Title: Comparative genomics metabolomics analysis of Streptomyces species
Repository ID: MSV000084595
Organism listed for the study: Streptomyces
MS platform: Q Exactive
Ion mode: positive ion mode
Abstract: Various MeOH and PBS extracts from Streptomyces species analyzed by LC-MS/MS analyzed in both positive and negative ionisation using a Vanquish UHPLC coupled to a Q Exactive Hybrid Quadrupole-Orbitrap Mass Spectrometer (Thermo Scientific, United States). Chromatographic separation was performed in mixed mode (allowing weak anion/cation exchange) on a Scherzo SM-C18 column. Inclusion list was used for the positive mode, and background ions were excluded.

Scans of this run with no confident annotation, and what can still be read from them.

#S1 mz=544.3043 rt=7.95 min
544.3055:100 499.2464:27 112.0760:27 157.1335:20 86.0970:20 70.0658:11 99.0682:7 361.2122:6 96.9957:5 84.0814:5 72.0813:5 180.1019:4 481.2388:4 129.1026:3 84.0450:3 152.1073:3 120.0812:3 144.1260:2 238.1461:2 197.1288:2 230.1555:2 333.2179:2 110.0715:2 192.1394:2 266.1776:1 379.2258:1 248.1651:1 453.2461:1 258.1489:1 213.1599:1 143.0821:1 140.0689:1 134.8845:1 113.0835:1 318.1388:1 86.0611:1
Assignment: Fragments with one fitting formula: 152.1073 C9H14NO+, 129.1026 C6H13N2O+, 120.0812 C8H10N+, 112.0760 C6H10NO+, 110.0715 C5H8N3+, 86.0970 C5H12N+, 84.0814 C5H10N+, 84.0450 C4H6NO+, 72.0813 C4H10N+, 70.0658 C4H8N+. No confident formula. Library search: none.

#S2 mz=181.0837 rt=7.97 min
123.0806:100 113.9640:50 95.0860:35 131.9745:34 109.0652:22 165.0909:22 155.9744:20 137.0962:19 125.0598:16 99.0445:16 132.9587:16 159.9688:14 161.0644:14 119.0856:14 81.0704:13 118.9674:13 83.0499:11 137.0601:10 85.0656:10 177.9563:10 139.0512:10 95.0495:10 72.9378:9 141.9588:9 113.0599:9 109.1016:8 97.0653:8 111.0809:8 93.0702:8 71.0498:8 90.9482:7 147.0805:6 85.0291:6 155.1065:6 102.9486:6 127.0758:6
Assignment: Tentative composition C8H14NaO3+. The call may need more than this one scan.

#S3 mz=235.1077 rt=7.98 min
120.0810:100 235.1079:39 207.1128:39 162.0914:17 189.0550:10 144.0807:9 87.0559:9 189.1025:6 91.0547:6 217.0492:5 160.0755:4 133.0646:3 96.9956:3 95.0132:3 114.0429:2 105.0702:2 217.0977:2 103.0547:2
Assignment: [M+H]+ of C12H14N2O3; a weak lead is CYCLO(-PHE-SER), O=C1NC(Cc2ccccc2)C(=O)NC1CO or something close to it. Likely class: Carboxylic acids and derivatives. (p = 0.60).
Peak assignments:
235.1079 C12H15N2O3+ precursor
207.1128 C11H15N2O2+ loss of CO
189.1025 C11H13N2O+ loss of CH2O2
189.0550 C11H9O3+ loss of CH6N2
162.0914 C10H12NO+ loss of C2H3NO2
160.0755 C10H10NO+ loss of C2H5NO2
144.0807 C10H10N+ loss of C2H5NO3
120.0810 C8H10N+
91.0547 C7H7+
87.0559 C3H7N2O+
Structure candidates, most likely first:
60% CYCLO(-PHE-SER), O=C1NC(Cc2ccccc2)C(=O)NC1CO as [M+H]+
6% Ser-phe, NC(CO)C(=O)NC(Cc1ccccc1)C(=O)O as [M+H-H2O]+
34% something else

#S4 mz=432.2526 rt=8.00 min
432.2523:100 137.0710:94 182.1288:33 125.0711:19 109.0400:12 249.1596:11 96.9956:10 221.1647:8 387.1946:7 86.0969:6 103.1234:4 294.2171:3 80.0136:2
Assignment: Fragments with one fitting formula: 137.0710 C7H9N2O+, 125.0711 C6H9N2O+, 109.0400 C5H5N2O+, 86.0969 C5H12N+. No confident formula. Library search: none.

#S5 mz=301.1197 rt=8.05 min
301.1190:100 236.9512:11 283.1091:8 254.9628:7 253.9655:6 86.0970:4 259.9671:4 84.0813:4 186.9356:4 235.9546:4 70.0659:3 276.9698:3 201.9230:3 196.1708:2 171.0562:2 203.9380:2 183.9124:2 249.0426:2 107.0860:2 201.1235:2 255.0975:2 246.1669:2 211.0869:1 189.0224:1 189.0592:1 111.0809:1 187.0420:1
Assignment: Fragments with one fitting formula: 111.0809 C7H11O+, 107.0860 C8H11+, 86.0970 C5H12N+, 84.0813 C5H10N+. No confident formula. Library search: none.

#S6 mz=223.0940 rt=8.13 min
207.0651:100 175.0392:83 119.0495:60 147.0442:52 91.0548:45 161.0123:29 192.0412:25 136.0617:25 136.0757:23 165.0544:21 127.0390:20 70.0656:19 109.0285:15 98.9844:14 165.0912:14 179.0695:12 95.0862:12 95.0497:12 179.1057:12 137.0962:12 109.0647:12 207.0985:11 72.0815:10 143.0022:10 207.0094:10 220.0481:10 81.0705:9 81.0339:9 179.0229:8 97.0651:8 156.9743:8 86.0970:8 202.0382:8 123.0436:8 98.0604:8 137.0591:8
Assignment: Losses from the precursor: CO2 to 179.1057. Fragments with one fitting formula: 137.0962 C9H13O+, 127.0390 C6H7O3+, 109.0647 C7H9O+, 98.0604 C5H8NO+, 97.0651 C6H9O+, 95.0862 C7H11+, 95.0497 C6H7O+, 81.0705 C6H9+, 81.0339 C5H5O+, 70.0656 C4H8N+. No confident formula. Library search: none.

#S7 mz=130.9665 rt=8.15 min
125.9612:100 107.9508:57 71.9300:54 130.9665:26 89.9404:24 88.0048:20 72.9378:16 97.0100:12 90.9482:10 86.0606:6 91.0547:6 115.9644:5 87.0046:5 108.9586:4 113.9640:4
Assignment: Likely inorganic or metal-containing ion. (p = 0.80)

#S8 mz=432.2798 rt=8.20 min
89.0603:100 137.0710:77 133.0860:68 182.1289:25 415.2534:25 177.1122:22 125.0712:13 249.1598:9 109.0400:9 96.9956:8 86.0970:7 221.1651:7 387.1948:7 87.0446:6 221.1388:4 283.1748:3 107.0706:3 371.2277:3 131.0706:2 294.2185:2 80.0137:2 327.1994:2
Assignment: Likely Nonaethylene glycol, OCCOCCOCCOCCOCCOCCOCCOCCOCCO (C18H38O10, [M+NH4]+). (p = 0.83).
Peak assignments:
177.1122 C8H17O4+
133.0860 C6H13O3+
89.0603 C4H9O2+
87.0446 C4H7O2+
Structure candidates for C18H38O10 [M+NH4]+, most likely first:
83% Nonaethylene glycol, OCCOCCOCCOCCOCCOCCOCCOCCOCCO
17% something else

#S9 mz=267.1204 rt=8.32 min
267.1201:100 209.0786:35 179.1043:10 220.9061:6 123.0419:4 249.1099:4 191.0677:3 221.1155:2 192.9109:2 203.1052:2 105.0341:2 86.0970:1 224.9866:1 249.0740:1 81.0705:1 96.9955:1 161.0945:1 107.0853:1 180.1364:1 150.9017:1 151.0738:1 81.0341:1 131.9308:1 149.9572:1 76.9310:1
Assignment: Ion C12H20NaO5+, likely [M+Na]+ of C12H20O5; structure open. (p = 0.88).
Peak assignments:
267.1201 C12H20NaO5+ precursor
249.1099 C12H18NaO4+ loss of H2O
221.1155 C11H18NaO3+ loss of CH2O2
209.0786 C9H14NaO4+ loss of C3H6O
203.1052 C11H16NaO2+ loss of CH2O2 + H2O
191.0677 C9H12NaO3+ loss of C3H8O2
179.1043 C9H16NaO2+ loss of C3H4O3
123.0419 C5H8NaO2+
105.0341 C7H5O+

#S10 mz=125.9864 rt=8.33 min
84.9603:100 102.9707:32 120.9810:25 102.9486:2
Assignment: Probably not a sample metabolite as such: calcium adduct ion, CaC3H4NO2+. (p = 0.65)

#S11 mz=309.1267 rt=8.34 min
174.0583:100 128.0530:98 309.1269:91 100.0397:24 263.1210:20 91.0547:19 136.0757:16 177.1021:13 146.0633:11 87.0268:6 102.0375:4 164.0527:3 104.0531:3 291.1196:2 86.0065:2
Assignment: Likely benzylpenilloic acid, CC1(C)SC(CNC(=O)Cc2ccccc2)NC1C(=O)O (C15H20N2O3S, [M+H]+). Likely class: Carboxylic acids and derivatives. (p = 0.79).
Peak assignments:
309.1269 C15H21N2O3S+ precursor
177.1021 C10H13N2O+
174.0583 C7H12NO2S+
146.0633 C6H12NOS+
136.0757 C8H10NO+
128.0530 C6H10NS+
102.0375 C4H8NS+
100.0397 C4H6NO2+
91.0547 C7H7+ benzyl/tropylium
87.0268 C4H7S+
Structure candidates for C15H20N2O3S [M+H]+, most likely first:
79% benzylpenilloic acid, CC1(C)SC(CNC(=O)Cc2ccccc2)NC1C(=O)O
21% something else

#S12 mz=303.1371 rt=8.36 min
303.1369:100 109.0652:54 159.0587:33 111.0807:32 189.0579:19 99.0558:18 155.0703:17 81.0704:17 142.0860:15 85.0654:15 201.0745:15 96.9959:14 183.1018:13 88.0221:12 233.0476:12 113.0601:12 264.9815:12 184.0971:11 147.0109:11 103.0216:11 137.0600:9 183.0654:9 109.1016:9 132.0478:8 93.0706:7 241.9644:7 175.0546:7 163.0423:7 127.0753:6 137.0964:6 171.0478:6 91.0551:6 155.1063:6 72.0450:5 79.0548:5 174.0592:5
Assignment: Ion C13H23N2O4S+, likely [M+H]+ of C13H22N2O4S; structure open. (p = 0.79).
Peak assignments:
303.1369 C13H23N2O4S+ precursor
189.0579 C8H13O3S+
184.0971 C9H14NO3+
183.1018 C10H15O3+
183.0654 C9H11O4+
175.0546 C6H11N2O2S+
174.0592 C7H12NO2S+
171.0478 C8H11O2S+
159.0587 C6H11N2OS+
155.1063 C9H15O2+
155.0703 C8H11O3+
147.0109 C5H7O3S+
142.0860 C7H12NO2+
137.0964 C9H13O+
137.0600 C8H9O2+
132.0478 C5H10NOS+
127.0753 C7H11O2+
113.0601 C6H9O2+
111.0807 C7H11O+
109.1016 C8H13+
109.0652 C7H9O+
103.0216 C4H7OS+
99.0558 C4H7N2O+
96.9959 CH5O3S+
93.0706 C7H9+
91.0551 C7H7+
88.0221 C3H6NS+
85.0654 C5H9O+
81.0704 C6H9+
79.0548 C6H7+
72.0450 C3H6NO+

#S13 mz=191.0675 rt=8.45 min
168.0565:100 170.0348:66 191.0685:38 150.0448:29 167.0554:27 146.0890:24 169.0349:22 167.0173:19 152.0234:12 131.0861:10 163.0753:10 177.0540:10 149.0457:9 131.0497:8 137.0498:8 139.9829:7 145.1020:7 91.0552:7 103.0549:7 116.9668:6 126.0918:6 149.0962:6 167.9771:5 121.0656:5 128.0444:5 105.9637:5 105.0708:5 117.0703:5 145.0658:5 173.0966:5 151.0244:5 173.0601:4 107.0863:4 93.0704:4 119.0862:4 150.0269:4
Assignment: Composition C9H12NaO3+; not identified further. This ion alone may not settle the call. Some main peaks are unassigned, so the spectrum may be mixed.

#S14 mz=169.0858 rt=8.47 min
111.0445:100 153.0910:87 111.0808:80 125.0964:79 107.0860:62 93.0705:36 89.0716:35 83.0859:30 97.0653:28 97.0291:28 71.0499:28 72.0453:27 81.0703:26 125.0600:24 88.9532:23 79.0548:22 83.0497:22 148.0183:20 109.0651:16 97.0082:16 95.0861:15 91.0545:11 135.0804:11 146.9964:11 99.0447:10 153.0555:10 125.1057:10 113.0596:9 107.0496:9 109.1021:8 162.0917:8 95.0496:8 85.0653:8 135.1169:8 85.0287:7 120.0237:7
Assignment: Ion C9H13O3+, likely [M+H]+ of C9H12O3; structure open. (p = 0.73).
Peak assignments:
153.0555 C8H9O3+ loss of CH4
125.0964 C8H13O+ loss of CO2
125.0600 C7H9O2+ loss of C2H4O
113.0596 C6H9O2+ loss of C3H4O
111.0808 C7H11O+ loss of C2H2O2
111.0445 C6H7O2+ loss of C3H6O
109.0651 C7H9O+ loss of C2H4O2
107.0860 C8H11+ loss of CH2O3
107.0496 C7H7O+ loss of C2H6O2
99.0447 C5H7O2+ loss of C4H6O
97.0653 C6H9O+ loss of C3H4O2
97.0291 C5H5O2+ loss of C4H8O
95.0861 C7H11+ loss of C2H2O3
95.0496 C6H7O+ loss of C3H6O2
93.0705 C7H9+ loss of C2H4O3
91.0545 C7H7+ loss of C2H6O3
85.0653 C5H9O+ loss of C4H4O2
85.0287 C4H5O2+ loss of C5H8O
83.0859 C6H11+ loss of C3H2O3
83.0497 C5H7O+ loss of C4H6O2
81.0703 C6H9+ loss of C3H4O3
79.0548 C6H7+ loss of C3H6O3
71.0499 C4H7O+ loss of C5H6O2

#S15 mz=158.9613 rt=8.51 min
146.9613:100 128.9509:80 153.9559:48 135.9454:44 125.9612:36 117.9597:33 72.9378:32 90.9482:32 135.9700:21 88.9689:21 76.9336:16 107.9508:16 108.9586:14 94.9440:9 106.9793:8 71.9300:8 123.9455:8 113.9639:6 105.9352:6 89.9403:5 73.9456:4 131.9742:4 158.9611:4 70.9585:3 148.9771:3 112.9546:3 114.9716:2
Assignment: Likely inorganic or metal-containing ion. (p = 0.80)

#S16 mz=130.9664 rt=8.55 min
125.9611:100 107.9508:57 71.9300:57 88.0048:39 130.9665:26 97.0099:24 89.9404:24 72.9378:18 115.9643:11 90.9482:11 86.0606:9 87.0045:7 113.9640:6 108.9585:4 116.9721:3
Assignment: Likely inorganic or metal-containing ion. (p = 0.80)
